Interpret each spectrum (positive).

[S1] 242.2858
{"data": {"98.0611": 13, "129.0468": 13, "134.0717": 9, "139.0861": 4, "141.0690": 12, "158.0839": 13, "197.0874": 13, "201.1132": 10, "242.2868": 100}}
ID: Ion formula probably C16H36N+. This scan alone may not settle the call. Retention 5.1 min.

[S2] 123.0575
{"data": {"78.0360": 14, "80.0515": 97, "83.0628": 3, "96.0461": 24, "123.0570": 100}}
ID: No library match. Formula: undetermined. Precursor loses HCN to 96.0461, HNCO to 80.0515, CH3NO to 78.0360. Fragments with one fitting formula: 96.0461 C5H6NO+. Retention 5.3 min.

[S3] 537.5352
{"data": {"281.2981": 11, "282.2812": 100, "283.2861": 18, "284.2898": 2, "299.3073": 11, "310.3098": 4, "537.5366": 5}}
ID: [M+H]+ of C34H68N2O2; a weak lead is N-[2-(hexadecanoylamino)ethyl]hexadecanamide, CCCCCCCCCCCCCCCC(=O)NCCNC(=O)CCCCCCCCCCCCCCC or something close to it. Class: Fatty Acyls. Retention 5.4 min.
Peaks:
  m/z 281.2981 C18H37N2+
  m/z 282.2812 C18H36NO+
  m/z 299.3073 C18H39N2O+
  m/z 310.3098 C20H40NO+
  m/z 537.5366 C34H69N2O2+ (precursor)
Candidates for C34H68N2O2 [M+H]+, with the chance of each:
  N-[2-(hexadecanoylamino)ethyl]hexadecanamide, CCCCCCCCCCCCCCCC(=O)NCCNC(=O)CCCCCCCCCCCCCCC: 68%
  other: 32%

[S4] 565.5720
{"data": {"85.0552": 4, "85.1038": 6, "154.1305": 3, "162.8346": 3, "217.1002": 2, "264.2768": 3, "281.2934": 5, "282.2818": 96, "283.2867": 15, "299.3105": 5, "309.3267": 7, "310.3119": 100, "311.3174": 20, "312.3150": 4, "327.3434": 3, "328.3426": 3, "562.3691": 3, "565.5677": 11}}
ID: Likely N-[2-(hexadecanoylamino)ethyl]octadecanamide, CCCCCCCCCCCCCCCCCC(=O)NCCNC(=O)CCCCCCCCCCCCCCC or a close isomer (C36H72N2O2, [M+H]+). Retention 5.7 min.
Peaks:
  m/z 281.2934 C18H37N2+
  m/z 282.2818 C18H36NO+
  m/z 309.3267 C20H41N2+
  m/z 310.3119 C20H40NO+
  m/z 565.5677 C36H73N2O2+ (precursor)
Candidates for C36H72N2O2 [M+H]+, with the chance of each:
  N-[2-(hexadecanoylamino)ethyl]octadecanamide, CCCCCCCCCCCCCCCCCC(=O)NCCNC(=O)CCCCCCCCCCCCCCC: 71%
  other: 29%

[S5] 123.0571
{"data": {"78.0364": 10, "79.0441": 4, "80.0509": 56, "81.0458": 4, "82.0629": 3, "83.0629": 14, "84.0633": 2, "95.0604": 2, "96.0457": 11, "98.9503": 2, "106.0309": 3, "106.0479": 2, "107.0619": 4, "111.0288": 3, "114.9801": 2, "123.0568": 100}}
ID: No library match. Formula: undetermined. Precursor loses HCN to 96.0457, HNCO to 80.0509, CH3NO to 78.0364. Fragments with one fitting formula: 96.0457 C5H6NO+, 81.0458 C4H5N2+, 80.0509 C5H6N+. Retention 6.0 min.

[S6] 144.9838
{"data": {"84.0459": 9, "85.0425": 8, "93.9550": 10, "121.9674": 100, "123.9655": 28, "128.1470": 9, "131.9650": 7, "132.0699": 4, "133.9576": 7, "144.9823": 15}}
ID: Ion formula probably C5H2N2NaS+. Some main peaks are unassigned, so the spectrum may be mixed. Retention 6.1 min.

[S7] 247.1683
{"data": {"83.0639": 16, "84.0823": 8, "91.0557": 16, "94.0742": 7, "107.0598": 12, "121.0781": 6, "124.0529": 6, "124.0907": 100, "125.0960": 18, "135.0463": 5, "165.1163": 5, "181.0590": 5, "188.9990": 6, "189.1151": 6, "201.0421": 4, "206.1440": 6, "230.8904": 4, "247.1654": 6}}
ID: The ion is C12H19N6+. This scan alone may not settle the call. Some main peaks are unassigned, so the spectrum may be mixed. Retention 6.2 min.

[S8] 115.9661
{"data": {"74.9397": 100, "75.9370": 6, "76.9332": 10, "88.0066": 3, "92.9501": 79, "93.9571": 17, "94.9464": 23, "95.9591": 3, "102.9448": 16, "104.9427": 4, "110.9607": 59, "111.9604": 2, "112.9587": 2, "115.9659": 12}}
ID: Reads as inorganic or metal-containing ion. Retention 6.2 min.

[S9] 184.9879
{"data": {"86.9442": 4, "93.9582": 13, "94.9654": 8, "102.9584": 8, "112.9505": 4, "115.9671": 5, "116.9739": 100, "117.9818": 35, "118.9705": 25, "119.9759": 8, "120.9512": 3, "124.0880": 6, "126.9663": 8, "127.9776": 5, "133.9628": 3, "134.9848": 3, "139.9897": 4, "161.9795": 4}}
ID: Reads as inorganic or metal-containing ion. Retention 6.3 min.

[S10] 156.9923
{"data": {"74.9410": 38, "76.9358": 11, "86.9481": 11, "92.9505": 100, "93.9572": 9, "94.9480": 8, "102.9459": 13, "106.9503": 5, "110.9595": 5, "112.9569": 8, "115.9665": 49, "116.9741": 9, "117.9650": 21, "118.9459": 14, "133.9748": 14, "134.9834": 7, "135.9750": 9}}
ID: Reads as inorganic or metal-containing ion. Retention 6.3 min.

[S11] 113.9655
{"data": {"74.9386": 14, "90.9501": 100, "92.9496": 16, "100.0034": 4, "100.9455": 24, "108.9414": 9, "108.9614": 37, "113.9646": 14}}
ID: Reads as inorganic or metal-containing ion. This scan alone may not settle the call. Retention 6.5 min.

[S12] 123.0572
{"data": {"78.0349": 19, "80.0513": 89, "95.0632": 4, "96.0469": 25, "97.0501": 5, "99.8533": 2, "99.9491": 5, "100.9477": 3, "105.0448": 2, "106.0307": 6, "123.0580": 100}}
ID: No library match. Formula: undetermined. Precursor loses HCN to 96.0469, HNCO to 80.0513, CH3NO to 78.0349. Retention 6.5 min.

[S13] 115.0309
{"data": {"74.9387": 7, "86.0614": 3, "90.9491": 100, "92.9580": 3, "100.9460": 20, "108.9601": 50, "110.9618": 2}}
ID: Reads as inorganic or metal-containing ion. Retention 6.8 min.

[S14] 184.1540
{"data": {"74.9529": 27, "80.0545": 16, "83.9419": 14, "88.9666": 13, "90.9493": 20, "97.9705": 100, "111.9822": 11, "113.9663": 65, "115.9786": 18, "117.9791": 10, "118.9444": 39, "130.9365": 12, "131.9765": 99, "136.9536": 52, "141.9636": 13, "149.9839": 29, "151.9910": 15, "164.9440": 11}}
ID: Reads as inorganic or metal-containing ion. Retention 6.9 min.

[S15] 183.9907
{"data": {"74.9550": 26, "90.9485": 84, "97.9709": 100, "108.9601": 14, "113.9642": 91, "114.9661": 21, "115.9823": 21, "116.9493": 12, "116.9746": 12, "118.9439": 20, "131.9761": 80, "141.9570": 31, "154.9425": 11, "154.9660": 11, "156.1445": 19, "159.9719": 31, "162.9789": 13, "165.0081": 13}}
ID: Reads as inorganic or metal-containing ion. Retention 6.9 min.

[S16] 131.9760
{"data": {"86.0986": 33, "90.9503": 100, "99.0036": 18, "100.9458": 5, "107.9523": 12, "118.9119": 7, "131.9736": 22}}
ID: Reads as inorganic or metal-containing ion. Retention 7.0 min.

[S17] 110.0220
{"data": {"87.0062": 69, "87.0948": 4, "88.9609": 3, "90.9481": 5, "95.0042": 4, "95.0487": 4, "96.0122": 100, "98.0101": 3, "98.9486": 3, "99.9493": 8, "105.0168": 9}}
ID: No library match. Formula: undetermined. Retention 7.0 min.

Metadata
Organism: Mus musculus
Acquired on: maXis
Study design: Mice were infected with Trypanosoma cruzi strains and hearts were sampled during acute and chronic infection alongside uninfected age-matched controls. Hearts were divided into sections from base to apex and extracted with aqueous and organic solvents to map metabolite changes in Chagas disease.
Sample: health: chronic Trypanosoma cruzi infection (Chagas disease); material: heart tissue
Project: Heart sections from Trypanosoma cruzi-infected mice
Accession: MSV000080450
